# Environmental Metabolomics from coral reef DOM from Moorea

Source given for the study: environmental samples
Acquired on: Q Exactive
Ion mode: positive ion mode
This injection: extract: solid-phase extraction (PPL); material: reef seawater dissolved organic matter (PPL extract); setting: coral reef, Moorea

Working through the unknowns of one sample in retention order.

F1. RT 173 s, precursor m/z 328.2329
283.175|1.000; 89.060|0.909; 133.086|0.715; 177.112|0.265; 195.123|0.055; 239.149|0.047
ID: [M+NH4]+ of C14H30O7; best candidate, uncertain: CCOCCOCCOCCOCCOCCOCCO. Class: Organooxygen compounds.
Possible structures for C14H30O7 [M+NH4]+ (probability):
- CCOCCOCCOCCOCCOCCOCCO 0.63
- other 0.37
Annotated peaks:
- m/z 89.060 C4H9O2+
- m/z 133.086 C6H13O3+ (loss of C8H21NO4)
- m/z 177.112 C8H17O4+ (loss of C6H17NO3)
- m/z 195.123 C8H19O5+ (loss of C6H15NO2)
- m/z 239.149 C10H23O6+ (loss of C4H11NO)
- m/z 283.175 C12H27O7+ (loss of C2H7N)

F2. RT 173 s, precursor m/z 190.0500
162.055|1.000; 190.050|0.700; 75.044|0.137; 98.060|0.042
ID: [M+H]+ of C10H7NO3, probably Kynurenic acid, O=C(O)c1cc(=O)c2ccccc2[nH]1.
Possible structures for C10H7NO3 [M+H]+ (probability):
- Kynurenic acid, O=C(O)c1cc(=O)c2ccccc2[nH]1 0.78
- 8-hydroxy-2-quinolinecarboxylic acid, O=C(O)c1ccc2cccc(O)c2n1 0.03
- other 0.19
Annotated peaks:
- m/z 162.055 C9H8NO2+ (loss of CO)
- m/z 190.050 precursor

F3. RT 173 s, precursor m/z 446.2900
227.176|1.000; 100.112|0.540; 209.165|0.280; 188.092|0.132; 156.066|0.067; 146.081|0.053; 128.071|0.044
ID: Small ions: 156.066 C7H10NO3+, 146.081 C6H12NO3+, 100.112 C6H14N+.

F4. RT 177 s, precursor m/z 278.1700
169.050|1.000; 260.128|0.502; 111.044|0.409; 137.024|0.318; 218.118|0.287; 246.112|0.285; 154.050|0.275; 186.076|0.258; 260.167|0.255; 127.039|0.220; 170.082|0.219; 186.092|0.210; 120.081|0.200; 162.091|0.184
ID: Small ions: 120.081 C8H10N+.

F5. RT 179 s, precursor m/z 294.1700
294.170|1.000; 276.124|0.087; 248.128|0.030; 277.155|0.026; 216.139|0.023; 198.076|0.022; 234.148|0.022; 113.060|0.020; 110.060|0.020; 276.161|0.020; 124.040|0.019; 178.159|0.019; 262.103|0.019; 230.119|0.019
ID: Ion formula probably C16H24NO4+.
Annotated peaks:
- m/z 110.060 C6H8NO+ (loss of C10H16O3)
- m/z 113.060 C6H9O2+ (loss of C10H15NO2)
- m/z 124.040 C6H6NO2+ (loss of C10H18O2)
- m/z 178.159 C12H20N+ (loss of C4H4O4)
- m/z 198.076 C9H12NO4+ (loss of C7H12)
- m/z 216.139 C14H18NO+ (loss of C2H6O3)
- m/z 230.119 C14H16NO2+ (loss of C2H8O2)
- m/z 234.148 C14H20NO2+ (loss of C2H4O2)
- m/z 248.128 C14H18NO3+ (loss of C2H6O)
- m/z 294.170 precursor

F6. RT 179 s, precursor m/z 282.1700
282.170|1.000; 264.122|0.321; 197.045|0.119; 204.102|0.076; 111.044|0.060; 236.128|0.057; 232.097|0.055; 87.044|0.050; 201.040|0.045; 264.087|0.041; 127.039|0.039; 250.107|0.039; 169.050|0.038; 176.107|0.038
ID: Likely formula C15H23NO4 ([M+H]+, ion C15H24NO4+).

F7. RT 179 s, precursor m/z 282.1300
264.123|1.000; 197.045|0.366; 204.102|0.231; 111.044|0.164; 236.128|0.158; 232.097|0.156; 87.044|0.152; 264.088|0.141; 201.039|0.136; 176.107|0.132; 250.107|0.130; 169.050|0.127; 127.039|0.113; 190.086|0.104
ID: Small ions: 127.039 C6H7O3+, 111.044 C6H7O2+, 87.044 C4H7O2+.

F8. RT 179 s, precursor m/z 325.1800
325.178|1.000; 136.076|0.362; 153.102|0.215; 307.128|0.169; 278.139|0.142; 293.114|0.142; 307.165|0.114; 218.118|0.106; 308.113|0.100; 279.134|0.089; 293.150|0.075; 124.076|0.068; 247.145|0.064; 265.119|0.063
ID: Small ions: 153.102 C8H13N2O+, 136.076 C8H10NO+, 124.076 C7H10NO+.

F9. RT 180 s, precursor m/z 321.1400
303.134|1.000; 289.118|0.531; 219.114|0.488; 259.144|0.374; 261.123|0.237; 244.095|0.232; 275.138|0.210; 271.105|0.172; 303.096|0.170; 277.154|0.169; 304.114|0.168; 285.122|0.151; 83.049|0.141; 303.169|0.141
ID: Reads as metal adduct ion.

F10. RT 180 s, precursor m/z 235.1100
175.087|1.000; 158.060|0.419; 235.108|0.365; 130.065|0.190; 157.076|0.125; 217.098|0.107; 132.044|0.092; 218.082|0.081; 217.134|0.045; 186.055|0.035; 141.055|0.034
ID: Likely formula C12H14N2O3 ([M+H]+, ion C12H15N2O3+).
Annotated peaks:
- m/z 130.065 C9H8N+ (loss of C3H7NO3)
- m/z 132.044 C8H6NO+ (loss of C4H9NO2)
- m/z 157.076 C10H9N2+ (loss of C2H6O3)
- m/z 158.060 C10H8NO+ (loss of C2H7NO2)
- m/z 175.087 C10H11N2O+ (loss of C2H4O2)
- m/z 217.098 C12H13N2O2+ (loss of H2O)
- m/z 218.082 C12H12NO3+ (loss of NH3)
- m/z 235.108 precursor

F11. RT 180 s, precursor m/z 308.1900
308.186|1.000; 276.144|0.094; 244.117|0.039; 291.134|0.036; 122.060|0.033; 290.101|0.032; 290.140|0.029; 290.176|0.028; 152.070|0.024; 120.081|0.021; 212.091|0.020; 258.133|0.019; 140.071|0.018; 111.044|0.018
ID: Small ions: 120.081 C8H10N+.

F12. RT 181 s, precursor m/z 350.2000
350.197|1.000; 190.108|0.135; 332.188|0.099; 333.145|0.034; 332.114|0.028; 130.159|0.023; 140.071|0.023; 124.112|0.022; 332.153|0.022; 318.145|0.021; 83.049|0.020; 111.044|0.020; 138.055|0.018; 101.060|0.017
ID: Precursor loses H2O to 332.188. Small ions: 140.071 C7H10NO2+, 138.055 C7H8NO2+, 130.159 C8H20N+, 124.112 C8H14N+, 111.044 C6H7O2+, 101.060 C5H9O2+, 83.049 C5H7O+. Formula candidates: C16H32NO5S+ 0.41.

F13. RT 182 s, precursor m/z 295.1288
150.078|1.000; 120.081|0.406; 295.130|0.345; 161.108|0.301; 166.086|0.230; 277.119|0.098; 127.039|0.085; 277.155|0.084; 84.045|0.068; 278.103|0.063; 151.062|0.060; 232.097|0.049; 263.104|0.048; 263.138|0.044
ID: [M+H]+ of C14H18N2O5, probably Glutamylphenylalanine, NC(CCC(=O)NC(Cc1ccccc1)C(=O)O)C(=O)O.

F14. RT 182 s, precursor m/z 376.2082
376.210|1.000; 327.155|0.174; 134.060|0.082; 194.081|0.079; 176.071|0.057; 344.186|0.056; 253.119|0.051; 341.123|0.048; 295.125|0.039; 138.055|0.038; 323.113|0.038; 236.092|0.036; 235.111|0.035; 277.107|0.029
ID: Small ions: 138.055 C7H8NO2+. Formula candidates: C16H30N3O7+ 0.50.

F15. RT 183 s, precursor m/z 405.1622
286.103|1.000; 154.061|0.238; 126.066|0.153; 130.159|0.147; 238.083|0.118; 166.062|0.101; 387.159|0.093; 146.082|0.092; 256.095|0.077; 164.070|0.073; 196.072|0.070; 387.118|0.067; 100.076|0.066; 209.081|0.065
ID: Small ions: 154.061 C6H8N3O2+, 146.082 C6H12NO3+, 130.159 C8H20N+, 126.066 C5H8N3O+, 100.076 C5H10NO+. Formula candidates: C15H25N4O9+ 0.44.

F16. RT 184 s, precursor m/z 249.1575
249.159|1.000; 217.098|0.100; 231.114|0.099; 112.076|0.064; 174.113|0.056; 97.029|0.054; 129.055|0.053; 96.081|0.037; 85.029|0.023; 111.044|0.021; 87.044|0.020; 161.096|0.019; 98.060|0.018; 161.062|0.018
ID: Ion formula probably C12H22N2NaO2+. This ion alone may not settle the call.
Annotated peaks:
- m/z 85.029 C4H5O2+ (loss of C8H17N2Na)
- m/z 87.044 C4H7O2+ (loss of C8H15N2Na)
- m/z 96.081 C6H10N+ (loss of C6H12NNaO2)
- m/z 97.029 C5H5O2+ (loss of C7H17N2Na)
- m/z 98.060 C5H8NO+ (loss of C7H14NNaO)
- m/z 111.044 C6H7O2+ (loss of C6H15N2Na)
- m/z 112.076 C6H10NO+ (loss of C6H12NNaO)
- m/z 161.096 C11H13O+ (loss of CH9N2NaO)
- m/z 249.159 precursor

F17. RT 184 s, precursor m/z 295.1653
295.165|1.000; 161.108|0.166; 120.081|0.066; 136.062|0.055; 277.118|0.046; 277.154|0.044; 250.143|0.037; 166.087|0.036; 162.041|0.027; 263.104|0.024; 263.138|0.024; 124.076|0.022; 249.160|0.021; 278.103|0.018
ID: Ion formula probably C15H23N2O4+.
Annotated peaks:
- m/z 120.081 C8H10N+ (loss of C7H13NO4)
- m/z 124.076 C7H10NO+ (loss of C8H13NO3)
- m/z 161.108 C10H13N2+ (loss of C5H10O4)
- m/z 166.087 C9H12NO2+ (loss of C6H11NO2)
- m/z 249.160 C14H21N2O2+ (loss of CH2O2)
- m/z 250.143 C14H20NO3+ (loss of CH3NO)
- m/z 277.154 C15H21N2O3+ (loss of H2O)
- m/z 295.165 precursor

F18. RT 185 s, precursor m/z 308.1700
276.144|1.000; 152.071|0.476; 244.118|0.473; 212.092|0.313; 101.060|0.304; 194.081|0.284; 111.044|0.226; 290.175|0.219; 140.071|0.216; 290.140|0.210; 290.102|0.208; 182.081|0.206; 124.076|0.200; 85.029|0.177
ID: Precursor loses CH4O to 276.144. Small ions: 101.060 C5H9O2+, 85.029 C4H5O2+. Formula candidates: C13H26NO7+ 0.20.

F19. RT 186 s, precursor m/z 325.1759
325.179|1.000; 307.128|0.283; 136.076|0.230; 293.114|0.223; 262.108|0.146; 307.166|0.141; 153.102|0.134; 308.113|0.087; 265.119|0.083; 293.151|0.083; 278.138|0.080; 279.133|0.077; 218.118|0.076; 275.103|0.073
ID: Precursor loses H2O to 307.166, CH4O to 293.151. Small ions: 153.102 C8H13N2O+, 136.076 C8H10NO+.

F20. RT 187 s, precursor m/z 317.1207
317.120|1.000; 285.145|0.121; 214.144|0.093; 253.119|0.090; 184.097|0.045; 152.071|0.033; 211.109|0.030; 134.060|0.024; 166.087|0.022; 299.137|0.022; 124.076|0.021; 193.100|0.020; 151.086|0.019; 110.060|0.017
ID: Ion formula C12H22NaO8+; adduct and structure open. This ion alone may not settle the call.

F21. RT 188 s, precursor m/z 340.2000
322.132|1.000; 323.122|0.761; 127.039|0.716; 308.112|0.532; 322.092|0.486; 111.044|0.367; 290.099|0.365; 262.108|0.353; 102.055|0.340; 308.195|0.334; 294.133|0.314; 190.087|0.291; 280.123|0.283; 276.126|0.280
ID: Small ions: 127.039 C6H7O3+, 111.044 C6H7O2+, 102.055 C4H8NO2+.

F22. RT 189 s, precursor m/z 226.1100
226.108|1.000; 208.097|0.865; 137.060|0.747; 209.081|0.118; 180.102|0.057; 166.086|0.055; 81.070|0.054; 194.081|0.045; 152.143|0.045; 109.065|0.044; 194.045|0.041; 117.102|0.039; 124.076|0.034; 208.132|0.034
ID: Likely formula C11H15NO4 ([M+H]+, ion C11H16NO4+).
Annotated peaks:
- m/z 81.070 C6H9+ (loss of C5H7NO4)
- m/z 109.065 C7H9O+ (loss of C4H7NO3)
- m/z 137.060 C8H9O2+ (loss of C3H7NO2)
- m/z 166.086 C9H12NO2+ (loss of C2H4O2)
- m/z 180.102 C10H14NO2+ (loss of CH2O2)
- m/z 194.081 C10H12NO3+ (loss of CH4O)
- m/z 208.097 C11H14NO3+ (loss of H2O)
- m/z 209.081 C11H13O4+ (loss of NH3)
- m/z 226.108 precursor

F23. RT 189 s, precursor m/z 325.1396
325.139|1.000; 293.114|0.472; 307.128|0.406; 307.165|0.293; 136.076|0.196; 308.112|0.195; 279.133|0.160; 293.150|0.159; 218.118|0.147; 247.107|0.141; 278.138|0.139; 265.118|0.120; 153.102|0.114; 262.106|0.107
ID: Ion formula probably C15H21N2O6+.
Annotated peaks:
- m/z 136.076 C8H10NO+ (loss of C7H11NO5)
- m/z 153.102 C8H13N2O+ (loss of C7H8O5)
- m/z 218.118 C13H16NO2+ (loss of C2H5NO4)
- m/z 247.107 C13H15N2O3+ (loss of C2H6O3)
- m/z 265.118 C13H17N2O4+ (loss of C2H4O2)
- m/z 279.133 C14H19N2O4+ (loss of CH2O2)
- m/z 293.114 C14H17N2O5+ (loss of CH4O)
- m/z 307.128 C15H19N2O5+ (loss of H2O)
- m/z 325.139 precursor

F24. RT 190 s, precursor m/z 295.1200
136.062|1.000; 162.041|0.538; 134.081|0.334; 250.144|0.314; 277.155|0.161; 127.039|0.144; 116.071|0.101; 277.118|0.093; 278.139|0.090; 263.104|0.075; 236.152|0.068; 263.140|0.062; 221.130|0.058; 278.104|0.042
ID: Small ions: 136.062 C5H6N5+, 116.071 C5H10NO2+.

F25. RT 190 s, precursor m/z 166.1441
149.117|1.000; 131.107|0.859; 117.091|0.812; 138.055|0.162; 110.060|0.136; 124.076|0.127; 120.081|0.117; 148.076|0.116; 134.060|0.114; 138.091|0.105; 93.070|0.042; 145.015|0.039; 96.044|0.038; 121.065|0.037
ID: Likely formula C7H16O3 ([M+NH4]+, ion C7H20NO3+). A better scan would help confirm this.
Possible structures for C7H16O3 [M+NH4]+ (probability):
- 3-(3-methoxypropoxy)propan-1-ol, COCCCOCCCO 0.07
- 1-(2-methoxypropoxy)propan-2-ol, COC(C)COCC(C)O 0.03
- other 0.90
Annotated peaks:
- m/z 117.091 C6H13O2+ (loss of CH7NO)
- m/z 131.107 C7H15O2+ (loss of H2O + NH3)
- m/z 149.117 C7H17O3+ (loss of NH3)

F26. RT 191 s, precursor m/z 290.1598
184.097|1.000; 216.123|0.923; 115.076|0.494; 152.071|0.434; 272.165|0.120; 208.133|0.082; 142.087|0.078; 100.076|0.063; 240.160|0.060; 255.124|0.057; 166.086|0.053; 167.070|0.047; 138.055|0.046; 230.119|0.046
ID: Ion formula probably C13H24NO6+.
Annotated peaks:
- m/z 100.076 C5H10NO+ (loss of C8H14O5)
- m/z 115.076 C6H11O2+ (loss of C7H13NO4)
- m/z 138.055 C7H8NO2+ (loss of C6H16O4)
- m/z 142.087 C7H12NO2+ (loss of C6H12O4)
- m/z 152.071 C8H10NO2+ (loss of C5H14O4)
- m/z 184.097 C9H14NO3+ (loss of C4H10O3)
- m/z 208.133 C12H18NO2+ (loss of CH6O4)
- m/z 216.123 C10H18NO4+ (loss of C3H6O2)
- m/z 255.124 C13H19O5+ (loss of H2O + NH3)

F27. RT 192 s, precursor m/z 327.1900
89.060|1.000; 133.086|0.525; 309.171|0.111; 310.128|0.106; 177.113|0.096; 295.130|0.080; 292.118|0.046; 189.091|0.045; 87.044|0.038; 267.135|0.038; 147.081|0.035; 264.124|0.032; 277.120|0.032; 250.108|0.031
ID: Ion formula probably C14H28N2NaO5+. This ion alone may not settle the call.
Annotated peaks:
- m/z 89.060 C4H9O2+
- m/z 133.086 C6H13O3+ (loss of C8H15N2NaO2)
- m/z 177.113 C8H17O4+ (loss of C6H11N2NaO)
- m/z 189.091 C12H13O2+ (loss of C2H15N2NaO3)

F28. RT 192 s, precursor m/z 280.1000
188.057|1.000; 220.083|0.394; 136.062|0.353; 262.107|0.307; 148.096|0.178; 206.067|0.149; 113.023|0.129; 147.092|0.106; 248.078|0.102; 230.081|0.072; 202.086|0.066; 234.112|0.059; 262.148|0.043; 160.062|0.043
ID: Small ions: 136.062 C5H6N5+, 113.023 C5H5O3+.

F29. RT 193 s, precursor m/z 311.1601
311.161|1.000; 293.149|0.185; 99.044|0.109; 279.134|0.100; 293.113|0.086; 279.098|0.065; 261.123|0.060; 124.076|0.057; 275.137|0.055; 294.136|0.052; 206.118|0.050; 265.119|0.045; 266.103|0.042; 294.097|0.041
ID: Ion formula probably C15H23N2O5+.
Annotated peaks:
- m/z 99.044 C5H7O2+
- m/z 124.076 C7H10NO+ (loss of C8H13NO4)
- m/z 206.118 C12H16NO2+ (loss of C3H7NO3)
- m/z 261.123 C14H17N2O3+ (loss of CH6O2)
- m/z 265.119 C13H17N2O4+ (loss of C2H6O)
- m/z 266.103 C13H16NO5+ (loss of C2H7N)
- m/z 279.134 C14H19N2O4+ (loss of CH4O)
- m/z 293.149 C15H21N2O4+ (loss of H2O)
- m/z 311.161 precursor
